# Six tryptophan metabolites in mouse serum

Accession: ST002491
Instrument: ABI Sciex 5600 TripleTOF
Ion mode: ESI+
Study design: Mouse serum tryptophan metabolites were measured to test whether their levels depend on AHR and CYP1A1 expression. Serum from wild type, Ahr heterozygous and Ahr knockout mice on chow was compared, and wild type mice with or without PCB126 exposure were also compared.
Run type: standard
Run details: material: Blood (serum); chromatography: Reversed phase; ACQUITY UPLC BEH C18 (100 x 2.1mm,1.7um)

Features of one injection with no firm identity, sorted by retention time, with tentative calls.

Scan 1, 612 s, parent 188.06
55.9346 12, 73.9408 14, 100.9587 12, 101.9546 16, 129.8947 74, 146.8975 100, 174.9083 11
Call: Likely inorganic or metal-containing ion. Confidence 0.80.

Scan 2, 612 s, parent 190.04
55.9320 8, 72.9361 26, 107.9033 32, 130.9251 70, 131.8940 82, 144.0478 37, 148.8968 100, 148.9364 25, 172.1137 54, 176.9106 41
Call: Likely inorganic or metal-containing ion. Confidence 0.80.

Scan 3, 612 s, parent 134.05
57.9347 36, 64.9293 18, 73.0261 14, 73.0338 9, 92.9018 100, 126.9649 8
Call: Likely inorganic or metal-containing ion. Confidence 0.80.

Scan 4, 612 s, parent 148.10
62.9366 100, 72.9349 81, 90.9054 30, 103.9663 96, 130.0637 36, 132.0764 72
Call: Likely inorganic or metal-containing ion. A better scan would help confirm this. Confidence 0.78.

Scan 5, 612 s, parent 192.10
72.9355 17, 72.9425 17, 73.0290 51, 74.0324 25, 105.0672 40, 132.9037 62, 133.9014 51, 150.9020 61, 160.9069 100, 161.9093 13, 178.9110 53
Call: Likely inorganic or metal-containing ion. A better scan would help confirm this. Confidence 0.78.

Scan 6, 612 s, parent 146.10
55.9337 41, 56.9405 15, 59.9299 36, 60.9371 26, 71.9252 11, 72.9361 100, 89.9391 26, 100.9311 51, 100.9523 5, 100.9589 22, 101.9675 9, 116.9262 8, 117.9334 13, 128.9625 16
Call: Likely inorganic or metal-containing ion. Confidence 0.80.

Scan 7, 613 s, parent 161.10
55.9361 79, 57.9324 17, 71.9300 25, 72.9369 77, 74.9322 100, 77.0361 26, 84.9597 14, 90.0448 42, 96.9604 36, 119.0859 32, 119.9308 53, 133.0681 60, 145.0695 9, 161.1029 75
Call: Likely inorganic or metal-containing ion. Confidence 0.80.

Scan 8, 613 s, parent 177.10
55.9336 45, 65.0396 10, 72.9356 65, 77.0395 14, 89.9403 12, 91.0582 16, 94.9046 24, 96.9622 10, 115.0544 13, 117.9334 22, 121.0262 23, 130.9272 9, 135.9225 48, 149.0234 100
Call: Likely inorganic or metal-containing ion. A better scan would help confirm this. Confidence 0.78.

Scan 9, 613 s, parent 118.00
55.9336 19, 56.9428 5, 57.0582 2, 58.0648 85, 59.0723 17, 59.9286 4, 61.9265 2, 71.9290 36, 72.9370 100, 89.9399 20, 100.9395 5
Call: Likely inorganic or metal-containing ion. Confidence 0.80.

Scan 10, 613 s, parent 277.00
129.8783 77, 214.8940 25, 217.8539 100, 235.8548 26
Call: Likely inorganic or metal-containing ion. A better scan would help confirm this. Confidence 0.78.

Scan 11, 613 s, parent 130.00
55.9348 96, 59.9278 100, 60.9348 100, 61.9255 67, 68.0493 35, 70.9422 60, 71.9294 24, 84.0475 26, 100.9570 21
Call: Likely inorganic or metal-containing ion. Confidence 0.80.

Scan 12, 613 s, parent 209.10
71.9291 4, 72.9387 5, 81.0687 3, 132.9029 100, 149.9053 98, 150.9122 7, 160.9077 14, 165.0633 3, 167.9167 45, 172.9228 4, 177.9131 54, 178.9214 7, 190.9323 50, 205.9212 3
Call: Likely inorganic or metal-containing ion. Confidence 0.80.

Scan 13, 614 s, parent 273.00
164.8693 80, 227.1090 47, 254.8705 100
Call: Likely inorganic or metal-containing ion. A better scan would help confirm this. Confidence 0.78.

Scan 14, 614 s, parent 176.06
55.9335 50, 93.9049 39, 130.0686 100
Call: Likely inorganic or metal-containing ion. A better scan would help confirm this. Confidence 0.78.

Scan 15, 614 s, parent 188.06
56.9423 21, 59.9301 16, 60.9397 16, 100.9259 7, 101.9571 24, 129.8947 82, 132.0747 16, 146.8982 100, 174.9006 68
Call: Likely inorganic or metal-containing ion. Confidence 0.80.

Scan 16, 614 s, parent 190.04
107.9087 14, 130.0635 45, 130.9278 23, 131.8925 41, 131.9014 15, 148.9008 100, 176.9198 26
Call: Likely inorganic or metal-containing ion. A better scan would help confirm this. Confidence 0.78.

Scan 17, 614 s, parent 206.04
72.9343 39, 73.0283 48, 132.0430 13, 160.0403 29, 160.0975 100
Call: No annotation.

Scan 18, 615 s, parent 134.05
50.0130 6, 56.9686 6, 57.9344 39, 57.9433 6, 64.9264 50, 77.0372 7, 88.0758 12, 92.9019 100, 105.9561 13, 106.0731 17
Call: Likely inorganic or metal-containing ion. A better scan would help confirm this. Confidence 0.78.

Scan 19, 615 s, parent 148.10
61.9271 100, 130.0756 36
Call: Likely inorganic or metal-containing ion. A better scan would help confirm this. Confidence 0.78.

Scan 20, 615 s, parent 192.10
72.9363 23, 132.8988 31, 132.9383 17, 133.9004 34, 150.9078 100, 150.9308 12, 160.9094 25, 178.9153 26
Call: Likely inorganic or metal-containing ion. Confidence 0.80.

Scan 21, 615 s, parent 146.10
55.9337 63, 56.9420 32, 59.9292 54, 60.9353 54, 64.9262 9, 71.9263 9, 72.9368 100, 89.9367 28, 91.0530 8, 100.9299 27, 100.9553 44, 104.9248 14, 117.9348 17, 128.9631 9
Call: Likely inorganic or metal-containing ion. Confidence 0.80.

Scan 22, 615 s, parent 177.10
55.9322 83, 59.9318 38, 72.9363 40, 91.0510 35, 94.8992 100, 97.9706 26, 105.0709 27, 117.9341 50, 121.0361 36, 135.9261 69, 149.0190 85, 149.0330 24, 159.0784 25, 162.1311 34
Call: Likely inorganic or metal-containing ion. A better scan would help confirm this. Confidence 0.78.

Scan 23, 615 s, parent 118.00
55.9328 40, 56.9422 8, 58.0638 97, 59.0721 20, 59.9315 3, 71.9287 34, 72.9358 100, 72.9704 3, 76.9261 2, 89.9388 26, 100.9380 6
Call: Likely inorganic or metal-containing ion. Confidence 0.80.

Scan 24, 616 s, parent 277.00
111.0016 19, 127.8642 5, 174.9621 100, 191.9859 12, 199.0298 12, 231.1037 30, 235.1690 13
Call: Likely inorganic or metal-containing ion. A better scan would help confirm this. Confidence 0.78.

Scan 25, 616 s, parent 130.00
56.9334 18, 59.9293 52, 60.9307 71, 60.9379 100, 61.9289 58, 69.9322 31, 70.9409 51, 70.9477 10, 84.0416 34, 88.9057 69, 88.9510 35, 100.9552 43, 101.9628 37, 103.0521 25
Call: Likely inorganic or metal-containing ion. A better scan would help confirm this. Confidence 0.78.

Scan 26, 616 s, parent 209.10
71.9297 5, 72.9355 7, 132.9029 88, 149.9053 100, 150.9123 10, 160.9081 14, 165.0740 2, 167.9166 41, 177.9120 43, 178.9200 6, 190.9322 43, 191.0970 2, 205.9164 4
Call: Likely inorganic or metal-containing ion. Confidence 0.80.

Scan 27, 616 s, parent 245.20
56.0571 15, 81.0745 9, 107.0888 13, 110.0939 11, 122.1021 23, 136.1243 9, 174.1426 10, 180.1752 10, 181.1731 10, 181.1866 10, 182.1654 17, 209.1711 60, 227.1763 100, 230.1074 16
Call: Likely inorganic or metal-containing ion. A better scan would help confirm this. Confidence 0.78.

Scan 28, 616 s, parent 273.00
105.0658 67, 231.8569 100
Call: Likely inorganic or metal-containing ion. Confidence 0.80.

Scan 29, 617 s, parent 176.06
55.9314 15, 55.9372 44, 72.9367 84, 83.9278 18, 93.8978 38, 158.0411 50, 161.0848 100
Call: Likely inorganic or metal-containing ion. A better scan would help confirm this. Confidence 0.78.
